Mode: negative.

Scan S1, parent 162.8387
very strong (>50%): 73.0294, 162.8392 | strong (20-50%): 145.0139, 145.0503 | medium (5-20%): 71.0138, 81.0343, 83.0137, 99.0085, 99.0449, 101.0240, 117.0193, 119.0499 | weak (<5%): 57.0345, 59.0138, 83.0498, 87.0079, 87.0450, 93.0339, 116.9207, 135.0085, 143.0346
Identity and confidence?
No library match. Formula: undetermined.

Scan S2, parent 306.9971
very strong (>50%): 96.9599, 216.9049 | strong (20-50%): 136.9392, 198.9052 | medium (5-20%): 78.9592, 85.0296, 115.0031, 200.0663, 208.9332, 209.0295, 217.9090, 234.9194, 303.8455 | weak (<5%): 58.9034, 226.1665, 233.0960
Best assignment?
Likely inorganic or metal-containing ion. Estimated probability 0.65.

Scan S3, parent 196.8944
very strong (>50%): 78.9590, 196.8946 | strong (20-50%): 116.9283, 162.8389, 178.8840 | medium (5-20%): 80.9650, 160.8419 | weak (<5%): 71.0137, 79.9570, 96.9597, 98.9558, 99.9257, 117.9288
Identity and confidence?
Likely inorganic or metal-containing ion. Estimated probability 0.80.

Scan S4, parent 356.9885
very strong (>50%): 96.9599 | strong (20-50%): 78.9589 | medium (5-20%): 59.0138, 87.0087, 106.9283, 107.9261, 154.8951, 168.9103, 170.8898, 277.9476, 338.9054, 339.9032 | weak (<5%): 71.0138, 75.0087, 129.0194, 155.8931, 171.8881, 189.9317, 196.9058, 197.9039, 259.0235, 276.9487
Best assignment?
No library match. Formula: undetermined. Low-mass fragments fit 87.0087 C3H3O3-, 59.0138 C2H3O2-.

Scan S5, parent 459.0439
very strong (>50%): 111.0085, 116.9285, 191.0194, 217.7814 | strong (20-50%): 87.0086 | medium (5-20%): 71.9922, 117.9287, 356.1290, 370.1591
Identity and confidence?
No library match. Formula: undetermined. Low-mass fragments fit 111.0085 C5H3O3-, 87.0086 C3H3O3-.

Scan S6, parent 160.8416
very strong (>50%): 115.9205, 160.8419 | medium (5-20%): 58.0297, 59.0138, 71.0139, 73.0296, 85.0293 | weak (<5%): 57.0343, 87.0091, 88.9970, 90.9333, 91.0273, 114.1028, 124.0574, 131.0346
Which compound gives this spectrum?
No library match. Formula: undetermined.

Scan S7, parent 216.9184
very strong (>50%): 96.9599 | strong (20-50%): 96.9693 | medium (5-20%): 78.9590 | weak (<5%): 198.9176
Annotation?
Likely inorganic or metal-containing ion. Estimated probability 0.80.

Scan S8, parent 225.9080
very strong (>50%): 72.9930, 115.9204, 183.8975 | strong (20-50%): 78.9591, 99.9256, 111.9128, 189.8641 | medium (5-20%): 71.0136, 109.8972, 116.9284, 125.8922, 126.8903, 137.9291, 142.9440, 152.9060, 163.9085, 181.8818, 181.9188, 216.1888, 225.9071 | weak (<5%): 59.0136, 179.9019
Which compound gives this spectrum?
Likely inorganic or metal-containing ion. Estimated probability 0.65.

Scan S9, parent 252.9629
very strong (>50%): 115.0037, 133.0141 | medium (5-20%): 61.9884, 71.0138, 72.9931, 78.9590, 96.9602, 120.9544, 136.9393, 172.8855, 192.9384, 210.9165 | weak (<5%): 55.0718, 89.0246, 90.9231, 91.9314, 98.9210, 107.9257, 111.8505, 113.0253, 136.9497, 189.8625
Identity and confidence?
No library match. Formula: undetermined. Neutral losses: C3H6 to 210.9165.

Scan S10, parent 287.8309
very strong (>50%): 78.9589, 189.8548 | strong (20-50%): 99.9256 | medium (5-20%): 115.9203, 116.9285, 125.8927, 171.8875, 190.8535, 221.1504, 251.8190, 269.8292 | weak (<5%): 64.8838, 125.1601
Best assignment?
Likely inorganic or metal-containing ion. Estimated probability 0.65.

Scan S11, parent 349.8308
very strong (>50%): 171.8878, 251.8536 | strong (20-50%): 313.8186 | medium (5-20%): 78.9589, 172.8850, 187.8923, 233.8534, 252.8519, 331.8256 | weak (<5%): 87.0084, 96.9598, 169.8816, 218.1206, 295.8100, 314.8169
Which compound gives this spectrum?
Likely inorganic or metal-containing ion. Estimated probability 0.65.

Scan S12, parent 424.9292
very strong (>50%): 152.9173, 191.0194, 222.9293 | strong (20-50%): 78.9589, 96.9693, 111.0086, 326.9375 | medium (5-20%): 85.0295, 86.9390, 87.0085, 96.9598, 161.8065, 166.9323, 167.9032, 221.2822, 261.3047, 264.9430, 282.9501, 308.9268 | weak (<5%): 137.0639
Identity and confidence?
Likely inorganic or metal-containing ion. Estimated probability 0.65.

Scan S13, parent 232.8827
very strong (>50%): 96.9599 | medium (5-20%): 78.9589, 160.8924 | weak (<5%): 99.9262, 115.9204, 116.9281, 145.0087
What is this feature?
Likely inorganic or metal-containing ion. Estimated probability 0.65.

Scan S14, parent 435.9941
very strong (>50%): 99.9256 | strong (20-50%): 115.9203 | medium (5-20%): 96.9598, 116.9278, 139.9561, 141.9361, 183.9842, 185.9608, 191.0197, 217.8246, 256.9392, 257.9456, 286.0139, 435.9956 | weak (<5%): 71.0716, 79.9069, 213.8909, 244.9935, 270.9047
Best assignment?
Likely inorganic or metal-containing ion. Estimated probability 0.65.

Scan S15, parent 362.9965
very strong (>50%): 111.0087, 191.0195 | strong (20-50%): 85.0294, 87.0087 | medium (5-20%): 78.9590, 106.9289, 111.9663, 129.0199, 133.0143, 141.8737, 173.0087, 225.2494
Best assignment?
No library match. Candidate ion formulas, none certain: C8H12O14P- (score 0.89, explains 76%). Top candidate: [M-H]- of C8H13O14P. If C8H12O14P-: fragments: 191.0195 C6H7O7-, 173.0087 C6H5O6-, 133.0143 C4H5O5-, 129.0199 C5H5O4-, 111.0087 C5H3O3-, 87.0087 C3H3O3-, 85.0294 C4H5O2-, 78.9590 O3P-.

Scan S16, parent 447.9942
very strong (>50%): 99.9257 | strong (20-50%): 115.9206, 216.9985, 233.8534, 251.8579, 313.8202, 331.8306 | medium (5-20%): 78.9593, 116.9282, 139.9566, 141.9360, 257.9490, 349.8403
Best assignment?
Likely inorganic or metal-containing ion. Estimated probability 0.65.

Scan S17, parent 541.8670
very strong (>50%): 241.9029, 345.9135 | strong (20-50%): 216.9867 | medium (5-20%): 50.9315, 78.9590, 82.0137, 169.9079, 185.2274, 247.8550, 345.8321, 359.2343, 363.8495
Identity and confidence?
Likely inorganic or metal-containing ion. Estimated probability 0.65.

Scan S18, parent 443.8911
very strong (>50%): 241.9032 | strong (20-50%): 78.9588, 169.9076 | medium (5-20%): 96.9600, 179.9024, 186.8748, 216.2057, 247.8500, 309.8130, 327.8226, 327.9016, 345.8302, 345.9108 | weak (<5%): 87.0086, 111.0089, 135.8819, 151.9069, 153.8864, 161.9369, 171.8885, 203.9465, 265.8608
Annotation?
Likely inorganic or metal-containing ion. Estimated probability 0.65.

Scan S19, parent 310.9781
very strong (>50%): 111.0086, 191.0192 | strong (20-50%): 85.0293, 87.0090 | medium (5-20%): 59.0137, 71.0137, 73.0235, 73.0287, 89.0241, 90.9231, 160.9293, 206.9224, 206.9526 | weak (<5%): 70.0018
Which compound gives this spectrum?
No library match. Formula: undetermined. Low-mass fragments fit 89.0241 C3H5O3-, 87.0090 C3H3O3-, 85.0293 C4H5O2-, 71.0137 C3H3O2-, 59.0137 C2H3O2-.

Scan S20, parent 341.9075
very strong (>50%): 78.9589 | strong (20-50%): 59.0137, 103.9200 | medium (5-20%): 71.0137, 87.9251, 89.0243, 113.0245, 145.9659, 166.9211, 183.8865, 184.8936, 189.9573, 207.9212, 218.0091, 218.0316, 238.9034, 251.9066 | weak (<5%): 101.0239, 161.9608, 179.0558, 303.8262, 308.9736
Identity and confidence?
Likely inorganic or metal-containing ion. Estimated probability 0.65.

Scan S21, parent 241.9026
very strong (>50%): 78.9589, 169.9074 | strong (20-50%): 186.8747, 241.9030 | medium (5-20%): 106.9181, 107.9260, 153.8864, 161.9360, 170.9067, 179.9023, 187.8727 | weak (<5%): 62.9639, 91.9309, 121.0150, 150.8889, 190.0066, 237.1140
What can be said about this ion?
Likely inorganic or metal-containing ion. Estimated probability 0.65.

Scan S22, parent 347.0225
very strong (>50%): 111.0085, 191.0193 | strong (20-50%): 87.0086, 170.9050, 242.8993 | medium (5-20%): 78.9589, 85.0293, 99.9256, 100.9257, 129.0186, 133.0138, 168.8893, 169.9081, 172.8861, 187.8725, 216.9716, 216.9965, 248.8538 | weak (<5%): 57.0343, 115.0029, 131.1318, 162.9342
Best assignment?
Ion formula probably C16H11O7S-.
